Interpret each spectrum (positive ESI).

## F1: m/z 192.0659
major (40-100%): 148.0760 [C9H10NO+]	192.0659 [precursor]. moderate (10-40%): 87.0442 [C4H7O2+]	96.0445 [C5H6NO+]	124.0397 [C6H6NO2+]. minor (0-10%): 73.0287 [C3H5O2+]	83.0606	95.0604	97.0761	110.0715	111.0919	123.0919	124.0872	136.0872	149.0789	164.1183	166.1341	174.0555 [C10H8NO2+].
Call: Ion formula probably C10H10NO3+. Retention time: 40 s.

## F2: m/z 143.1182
major (40-100%): 84.9598	143.1182 [precursor]. moderate (10-40%): 56.0500 [C3H6N+]	58.0656 [C3H8N+]	70.0654 [C4H8N+]	72.0811 [C4H10N+]	73.0763 [C3H9N2+]	86.0602 [C4H8NO+]	98.0965 [C6H12N+]	100.1121 [C6H14N+]	125.1076 [C7H13N2+]. minor (0-10%): 59.0608 [C2H7N2+]	79.0181	84.0809 [C5H10N+]	85.0761 [C4H9N2+]	86.0965 [C5H12N+]	100.0757 [C5H10NO+]	127.0869 [C6H11N2O+].
Call: Ion C7H15N2O+, likely [M+H]+ of C7H14N2O; structure open. Retention time: 41 s.

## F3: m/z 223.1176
major (40-100%): 73.0287 [C3H5O2+]. moderate (10-40%): 89.0598 [C4H9O2+]. minor (0-10%): 58.0656	83.0605	97.0761	111.0919	125.0711	125.1076	133.0863 [C6H13O3+]	141.9590	149.0234	152.1188	155.9750	165.0548	177.9567	195.1234 [C8H19O5+]	196.1450	200.9729.
Call: Ion C9H19O6+, likely [M+H]+ of C9H18O6; structure open. Retention time: 42 s.

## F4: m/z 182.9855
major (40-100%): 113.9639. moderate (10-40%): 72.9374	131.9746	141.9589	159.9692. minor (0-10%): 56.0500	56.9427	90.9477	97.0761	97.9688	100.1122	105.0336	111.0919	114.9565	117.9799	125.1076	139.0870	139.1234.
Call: Reads as inorganic or metal-containing ion. Retention time: 38 s.

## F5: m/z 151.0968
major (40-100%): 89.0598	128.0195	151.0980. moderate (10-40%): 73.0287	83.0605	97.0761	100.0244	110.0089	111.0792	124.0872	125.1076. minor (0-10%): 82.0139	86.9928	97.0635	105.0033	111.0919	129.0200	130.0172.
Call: Ion C6H15O4+, likely [M+H]+ of C6H14O4; structure open. Retention time: 40 s.

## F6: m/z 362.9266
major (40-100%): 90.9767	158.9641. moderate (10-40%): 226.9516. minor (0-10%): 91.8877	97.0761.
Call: Reads as inorganic or metal-containing ion. Retention time: 36 s.

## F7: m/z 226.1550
major (40-100%): 90.9767	226.1550 [precursor]. moderate (10-40%): 56.0500 [C3H6N+]	58.0656 [C3H8N+]	73.0764 [C3H9N2+]	83.0606 [C4H7N2+]	87.0442 [C4H7O2+]	87.0918 [C4H11N2+]	100.0758 [C5H10NO+]	111.0919 [C6H11N2+]	127.0869 [C6H11N2O+]	141.1026 [C7H13N2O+]	154.0977 [C7H12N3O+]	155.1182 [C8H15N2O+]	163.9406	168.1134 [C8H14N3O+]	209.1396	209.1657.
Call: Ion formula probably C11H20N3O2+. The call may need more than this one scan. Retention time: 41 s.

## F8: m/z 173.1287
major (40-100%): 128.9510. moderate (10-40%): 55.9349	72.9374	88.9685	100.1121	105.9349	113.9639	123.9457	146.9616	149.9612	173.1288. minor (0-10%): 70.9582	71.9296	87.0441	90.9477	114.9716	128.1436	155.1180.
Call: Ion formula probably C8H17N2O2+. The call may need more than this one scan. Much of the strong signal is not assigned to this ion. Retention time: 42 s.

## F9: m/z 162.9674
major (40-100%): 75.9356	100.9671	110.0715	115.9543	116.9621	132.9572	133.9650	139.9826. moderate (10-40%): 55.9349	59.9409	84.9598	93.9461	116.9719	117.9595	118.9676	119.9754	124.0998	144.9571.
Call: Reads as inorganic or metal-containing ion. Retention time: 34 s.

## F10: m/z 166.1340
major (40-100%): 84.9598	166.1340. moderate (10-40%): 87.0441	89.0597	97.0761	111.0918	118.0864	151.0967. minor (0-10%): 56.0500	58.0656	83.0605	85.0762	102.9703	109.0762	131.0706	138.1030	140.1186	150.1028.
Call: Ion formula probably C9H16N3+. The call may need more than this one scan. Much of the strong signal is not assigned to this ion. Retention time: 37 s.

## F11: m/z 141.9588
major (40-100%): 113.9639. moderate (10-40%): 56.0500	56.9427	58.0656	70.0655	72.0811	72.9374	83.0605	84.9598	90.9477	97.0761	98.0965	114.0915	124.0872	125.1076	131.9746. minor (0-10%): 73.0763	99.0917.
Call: Probably not a sample metabolite as such: iron adduct ion, FeC3H4NO2+. A better scan would help confirm this. Retention time: 41 s.

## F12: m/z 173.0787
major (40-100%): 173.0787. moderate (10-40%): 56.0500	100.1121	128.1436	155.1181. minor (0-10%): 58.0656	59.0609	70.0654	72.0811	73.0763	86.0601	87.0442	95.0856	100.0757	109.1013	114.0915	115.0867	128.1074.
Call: Low-mass fragments fit 115.0867 C5H11N2O+, 100.0757 C5H10NO+, 70.0654 C4H8N+, 56.0500 C3H6N+. No confident formula. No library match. Retention time: 35 s.

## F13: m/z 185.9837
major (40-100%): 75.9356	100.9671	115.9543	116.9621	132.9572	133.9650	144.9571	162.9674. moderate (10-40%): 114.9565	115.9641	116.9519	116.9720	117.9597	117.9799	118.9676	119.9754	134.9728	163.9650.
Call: Reads as inorganic or metal-containing ion. Retention time: 34 s.

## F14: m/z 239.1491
major (40-100%): 73.0287 [C3H5O2+]	89.0598 [C4H9O2+]	133.0862 [C6H13O3+]	195.1233 [C8H19O5+]. moderate (10-40%): 100.1121	239.1497 [precursor]. minor (0-10%): 87.0442 [C4H7O2+]	90.0630	97.0761	107.0704	126.1280	134.0897	151.0968 [C6H15O4+]	167.1543	168.1133	177.1124 [C8H17O4+]	222.1603	223.1179 [C9H19O6+].
Call: Tentatively pentaethylene glycol, OCCOCCOCCOCCOCCO (C10H22O6, [M+H]+). Likely class: Organooxygen compounds. Retention time: 39 s.
Possible structures for C10H22O6 [M+H]+ (probability): pentaethylene glycol, OCCOCCOCCOCCOCCO (0.68); other (0.32)

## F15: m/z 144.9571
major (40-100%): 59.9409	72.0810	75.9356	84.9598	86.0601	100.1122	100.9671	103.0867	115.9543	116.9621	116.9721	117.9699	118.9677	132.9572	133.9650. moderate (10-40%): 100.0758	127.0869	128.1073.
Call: Reads as inorganic or metal-containing ion. Retention time: 34 s.

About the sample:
MS platform: Q Exactive
Study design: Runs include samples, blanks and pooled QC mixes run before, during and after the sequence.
Method: start of sequence
Run type: pooled QC
Title: Laboratory UC Berkeley Metabolomics
Tags: metabolomics, LC/MS
Repository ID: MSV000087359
